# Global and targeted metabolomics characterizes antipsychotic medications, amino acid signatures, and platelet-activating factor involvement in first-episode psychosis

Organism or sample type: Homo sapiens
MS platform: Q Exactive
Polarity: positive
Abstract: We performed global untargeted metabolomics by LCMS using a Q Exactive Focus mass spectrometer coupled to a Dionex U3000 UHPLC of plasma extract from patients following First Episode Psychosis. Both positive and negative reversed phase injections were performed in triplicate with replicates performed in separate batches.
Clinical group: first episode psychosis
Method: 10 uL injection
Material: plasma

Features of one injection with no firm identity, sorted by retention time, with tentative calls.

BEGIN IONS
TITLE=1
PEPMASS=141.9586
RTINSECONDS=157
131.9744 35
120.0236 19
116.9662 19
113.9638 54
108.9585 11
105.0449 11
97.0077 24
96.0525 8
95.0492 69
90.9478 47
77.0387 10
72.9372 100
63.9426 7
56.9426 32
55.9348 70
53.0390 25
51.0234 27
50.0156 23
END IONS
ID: Reads as iron adduct ion (FeC3H4NO2+).

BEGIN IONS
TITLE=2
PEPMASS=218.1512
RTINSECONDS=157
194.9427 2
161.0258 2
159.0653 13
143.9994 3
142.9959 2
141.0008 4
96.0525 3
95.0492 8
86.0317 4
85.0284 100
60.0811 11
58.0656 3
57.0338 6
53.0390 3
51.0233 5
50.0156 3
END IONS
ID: Ion formula C12H21NNaO+; adduct and structure open. Another ion of the same compound would help confirm this. Some main peaks are unassigned, so the spectrum may be mixed.

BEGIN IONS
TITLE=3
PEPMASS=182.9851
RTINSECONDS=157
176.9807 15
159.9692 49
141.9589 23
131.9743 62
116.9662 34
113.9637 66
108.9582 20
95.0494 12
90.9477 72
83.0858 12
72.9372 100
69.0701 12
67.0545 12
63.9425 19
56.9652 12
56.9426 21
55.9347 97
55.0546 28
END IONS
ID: Reads as inorganic or metal-containing ion.

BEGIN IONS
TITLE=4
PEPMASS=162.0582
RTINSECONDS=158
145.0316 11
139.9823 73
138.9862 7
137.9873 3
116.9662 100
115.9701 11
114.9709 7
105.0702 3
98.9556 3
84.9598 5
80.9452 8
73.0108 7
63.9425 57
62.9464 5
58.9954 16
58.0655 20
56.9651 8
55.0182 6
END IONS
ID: Best ion formula, uncertain: C6H12NO2S+. The call may need more than this one scan. Some main peaks are unassigned, so the spectrum may be mixed.

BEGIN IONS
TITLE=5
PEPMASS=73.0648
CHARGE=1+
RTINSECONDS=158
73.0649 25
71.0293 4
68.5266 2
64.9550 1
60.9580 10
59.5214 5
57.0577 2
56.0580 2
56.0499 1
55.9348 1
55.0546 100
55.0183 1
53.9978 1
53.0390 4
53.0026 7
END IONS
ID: Likely formula C4H8O ([M+H]+, ion C4H9O+). Class: Organooxygen compounds.
Chance of each structure for C4H8O [M+H]+: 0.33 2-methylpropanal, CC(C)C=O; 0.11 Butanone, CCC(C)=O; 0.56 something else
Assigned peaks: 55.0546: C4H7+ (H2O lost); 73.0649: precursor

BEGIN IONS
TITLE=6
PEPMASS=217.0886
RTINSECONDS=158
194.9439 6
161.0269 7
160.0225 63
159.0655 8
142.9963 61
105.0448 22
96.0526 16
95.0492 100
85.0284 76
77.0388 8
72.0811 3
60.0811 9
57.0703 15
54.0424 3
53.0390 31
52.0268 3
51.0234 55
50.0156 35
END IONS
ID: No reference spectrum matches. No formula scored well. Fragments with one fitting formula: 85.0284 C4H5O2+, 57.0703 C4H9+, 53.0390 C4H5+, 51.0234 C4H3+. Often a marker: 85.0284 (the acylcarnitine marker); isomers are possible.

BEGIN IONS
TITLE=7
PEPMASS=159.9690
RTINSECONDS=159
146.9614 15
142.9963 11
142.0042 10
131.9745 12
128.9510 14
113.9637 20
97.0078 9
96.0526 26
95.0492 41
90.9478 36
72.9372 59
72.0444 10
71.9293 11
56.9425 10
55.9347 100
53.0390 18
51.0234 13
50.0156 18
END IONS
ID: Reads as iron adduct ion (FeC3H6NO3+).

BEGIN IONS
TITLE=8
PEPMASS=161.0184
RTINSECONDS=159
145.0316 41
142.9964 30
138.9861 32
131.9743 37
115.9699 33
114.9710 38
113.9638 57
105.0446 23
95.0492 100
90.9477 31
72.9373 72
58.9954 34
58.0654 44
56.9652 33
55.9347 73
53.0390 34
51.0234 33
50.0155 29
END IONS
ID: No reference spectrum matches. No formula scored well.

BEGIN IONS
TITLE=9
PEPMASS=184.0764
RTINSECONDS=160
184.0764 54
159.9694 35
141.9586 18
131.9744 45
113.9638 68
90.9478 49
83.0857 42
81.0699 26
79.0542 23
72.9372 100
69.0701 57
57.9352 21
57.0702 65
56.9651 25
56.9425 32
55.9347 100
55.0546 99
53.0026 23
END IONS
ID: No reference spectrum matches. No formula scored well.

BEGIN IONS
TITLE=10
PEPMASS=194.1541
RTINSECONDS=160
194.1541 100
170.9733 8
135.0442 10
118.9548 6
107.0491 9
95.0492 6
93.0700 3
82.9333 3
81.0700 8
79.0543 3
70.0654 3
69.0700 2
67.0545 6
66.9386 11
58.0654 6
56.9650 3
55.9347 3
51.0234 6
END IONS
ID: Best ion formula, uncertain: C12H20NO+.
Chance of each structure for C12H19NO [M+H]+: 0.14 2-ethyl-5-methyl-3-(3-methylfuran-2-yl)pyrrolidine, CCC1NC(C)CC1c1occc1C; 0.09 2-ethyl-5-methyl-3-(2-methylfuran-3-yl)pyrrolidine, CCC1NC(C)CC1c1ccoc1C; 0.05 2,2,4-trimethyl-3,4,4a,8a-tetrahydro-1H-quinolin-8-ol, CC1CC(C)(C)NC2C(O)=CC=CC12; 0.03 CC1(NC=O)C2CCC(C2)C12CCC2; 0.69 something else
Assigned peaks: 51.0234: C4H3+ (C8H17NO lost); 58.0654: C3H8N+ (C9H12O lost); 67.0545: C5H7+ (C7H13NO lost); 69.0700: C5H9+ (C7H11NO lost); 70.0654: C4H8N+ (C8H12O lost); 79.0543: C6H7+ (C6H13NO lost); 81.0700: C6H9+ (C6H11NO lost); 93.0700: C7H9+ (C5H11NO lost); 95.0492: C6H7O+ (C6H13N lost); 107.0491: C7H7O+ (C5H13N lost); 194.1541: precursor

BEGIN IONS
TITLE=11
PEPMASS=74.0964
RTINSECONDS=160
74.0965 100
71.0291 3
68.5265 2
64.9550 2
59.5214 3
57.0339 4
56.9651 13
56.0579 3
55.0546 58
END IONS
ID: Best ion formula, uncertain: C4H12N+.

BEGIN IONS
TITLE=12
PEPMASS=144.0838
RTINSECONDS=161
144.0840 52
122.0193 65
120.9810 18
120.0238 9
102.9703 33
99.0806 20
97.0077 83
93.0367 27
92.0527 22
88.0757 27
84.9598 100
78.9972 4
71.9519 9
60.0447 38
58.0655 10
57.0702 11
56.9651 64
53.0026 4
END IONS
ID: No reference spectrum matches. No formula scored well. Fragments with one fitting formula: 58.0655 C3H8N+, 57.0702 C4H9+.

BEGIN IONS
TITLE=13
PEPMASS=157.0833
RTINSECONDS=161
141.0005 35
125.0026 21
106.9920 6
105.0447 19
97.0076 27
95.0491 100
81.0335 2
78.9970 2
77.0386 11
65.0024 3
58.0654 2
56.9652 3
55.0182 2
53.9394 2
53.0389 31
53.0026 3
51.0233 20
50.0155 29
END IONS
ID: Best ion formula, uncertain: C6H14NaO3+. The call may need more than this one scan.

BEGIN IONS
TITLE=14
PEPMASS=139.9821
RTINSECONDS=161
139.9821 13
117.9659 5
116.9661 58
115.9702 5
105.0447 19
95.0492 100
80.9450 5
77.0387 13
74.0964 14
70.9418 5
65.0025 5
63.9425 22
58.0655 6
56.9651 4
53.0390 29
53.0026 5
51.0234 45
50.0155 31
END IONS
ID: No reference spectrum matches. No formula scored well.

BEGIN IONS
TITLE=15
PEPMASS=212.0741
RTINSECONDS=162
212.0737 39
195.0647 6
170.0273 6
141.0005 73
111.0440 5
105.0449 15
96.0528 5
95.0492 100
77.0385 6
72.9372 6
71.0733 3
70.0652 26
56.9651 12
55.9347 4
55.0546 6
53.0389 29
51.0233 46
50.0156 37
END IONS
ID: Best ion formula, uncertain: C10H14NO2S+.
Chance of each structure for C10H13NO2S [M+H]+: 0.44 1-(benzenesulfonyl)pyrrolidine, O=S(=O)(c1ccccc1)N1CCCC1; 0.56 something else
Assigned peaks: 50.0156: C4H2+•; 51.0233: C4H3+ (C6H11NO2S lost); 53.0389: C4H5+ (C6H9NO2S lost); 55.0546: C4H7+ (C6H7NO2S lost); 70.0652: C4H8N+ (C6H6O2S lost); 77.0385: C6H5+ (C4H9NO2S lost); 95.0492: C6H7O+ (C4H7NOS lost); 111.0440: C6H7O2+ (C4H7NS lost); 141.0005: C6H5O2S+ (C4H9N lost); 170.0273: C7H8NO2S+ (C3H6 lost); 212.0737: precursor

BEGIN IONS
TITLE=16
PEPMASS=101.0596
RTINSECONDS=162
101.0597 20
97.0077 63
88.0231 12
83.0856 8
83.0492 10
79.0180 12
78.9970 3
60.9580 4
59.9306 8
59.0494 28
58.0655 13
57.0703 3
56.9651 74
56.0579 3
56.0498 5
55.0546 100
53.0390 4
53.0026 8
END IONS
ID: [M+H]+ of C5H8O2; best candidate, uncertain: 5-valerolactone, O=C1CCCCO1. Some main peaks are unassigned, so the spectrum may be mixed.

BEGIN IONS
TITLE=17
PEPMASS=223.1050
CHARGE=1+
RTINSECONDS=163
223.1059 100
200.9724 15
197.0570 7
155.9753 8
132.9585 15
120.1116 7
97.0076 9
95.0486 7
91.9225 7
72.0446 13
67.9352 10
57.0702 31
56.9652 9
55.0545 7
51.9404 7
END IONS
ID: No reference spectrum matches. No formula scored well. Fragments with one fitting formula: 72.0446 C3H6NO+, 57.0702 C4H9+, 55.0545 C4H7+.

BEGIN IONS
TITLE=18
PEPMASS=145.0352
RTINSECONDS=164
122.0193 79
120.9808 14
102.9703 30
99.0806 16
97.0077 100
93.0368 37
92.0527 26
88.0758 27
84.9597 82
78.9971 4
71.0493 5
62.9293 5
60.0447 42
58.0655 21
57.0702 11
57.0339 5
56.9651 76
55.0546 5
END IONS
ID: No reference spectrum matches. No formula scored well.

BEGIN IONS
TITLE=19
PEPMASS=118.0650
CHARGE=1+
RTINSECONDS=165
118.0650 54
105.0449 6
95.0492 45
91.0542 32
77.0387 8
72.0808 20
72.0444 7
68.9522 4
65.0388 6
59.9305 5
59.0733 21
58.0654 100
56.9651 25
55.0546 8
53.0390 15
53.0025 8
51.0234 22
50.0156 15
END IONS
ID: Ion formula C8H8N+; adduct and structure open.

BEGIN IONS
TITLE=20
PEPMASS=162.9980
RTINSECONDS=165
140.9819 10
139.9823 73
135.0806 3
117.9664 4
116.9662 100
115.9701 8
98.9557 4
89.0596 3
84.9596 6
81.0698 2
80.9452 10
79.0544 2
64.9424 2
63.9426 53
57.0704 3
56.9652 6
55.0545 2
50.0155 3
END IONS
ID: Reads as inorganic or metal-containing ion.

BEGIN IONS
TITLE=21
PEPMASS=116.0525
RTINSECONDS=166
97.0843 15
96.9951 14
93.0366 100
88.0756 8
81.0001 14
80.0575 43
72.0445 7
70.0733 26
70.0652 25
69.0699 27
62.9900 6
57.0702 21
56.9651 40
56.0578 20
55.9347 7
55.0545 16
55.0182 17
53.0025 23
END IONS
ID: Best ion formula, uncertain: C5H10NS+. The call may need more than this one scan.

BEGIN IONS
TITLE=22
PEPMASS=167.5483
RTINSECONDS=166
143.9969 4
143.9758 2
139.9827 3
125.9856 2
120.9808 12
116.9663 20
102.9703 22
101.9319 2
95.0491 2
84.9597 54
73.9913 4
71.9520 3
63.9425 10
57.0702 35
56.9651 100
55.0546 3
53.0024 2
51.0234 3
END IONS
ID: Reads as inorganic or metal-containing ion.

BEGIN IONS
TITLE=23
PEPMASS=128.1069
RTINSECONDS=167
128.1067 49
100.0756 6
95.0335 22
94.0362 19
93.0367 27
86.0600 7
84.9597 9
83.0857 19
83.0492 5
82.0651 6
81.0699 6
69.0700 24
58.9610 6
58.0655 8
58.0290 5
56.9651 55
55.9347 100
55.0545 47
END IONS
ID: Ion formula C7H14NO+; adduct and structure open. Some main peaks are unassigned, so the spectrum may be mixed.

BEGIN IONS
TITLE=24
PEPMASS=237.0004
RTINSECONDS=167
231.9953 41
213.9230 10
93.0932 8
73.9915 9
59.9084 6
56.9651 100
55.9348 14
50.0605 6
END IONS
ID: Reads as inorganic or metal-containing ion.

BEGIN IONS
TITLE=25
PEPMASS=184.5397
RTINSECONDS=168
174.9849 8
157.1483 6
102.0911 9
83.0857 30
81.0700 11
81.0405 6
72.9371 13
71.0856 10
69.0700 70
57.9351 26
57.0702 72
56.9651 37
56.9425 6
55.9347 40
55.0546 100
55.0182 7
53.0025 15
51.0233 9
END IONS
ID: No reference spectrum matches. No formula scored well.
